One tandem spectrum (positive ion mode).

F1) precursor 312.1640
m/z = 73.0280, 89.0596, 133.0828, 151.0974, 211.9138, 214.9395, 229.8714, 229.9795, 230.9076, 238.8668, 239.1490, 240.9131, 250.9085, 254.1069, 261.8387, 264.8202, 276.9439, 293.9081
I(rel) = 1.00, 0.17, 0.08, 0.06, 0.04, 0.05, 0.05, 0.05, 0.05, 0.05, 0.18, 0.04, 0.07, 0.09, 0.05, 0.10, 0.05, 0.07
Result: Formula candidates: C12H26NO8+ 0.12. RT = 7.6 min

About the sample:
Sample origin: Mus musculus
MS platform: 6545 Q-TOF LC/MS
Material: bronchoalveolar lavage fluid
Treatment: IL-4 engineered extracellular vesicles
Health: ARDS (acute respiratory distress syndrome)
Extract: chloroform-methanol-water (1:3:1)
Latitude and longitude as deposited: 40.00 N, 83.02 W
Data set: Untargeted metabolomics of mice BALF (treatment of ARDS with EVs)
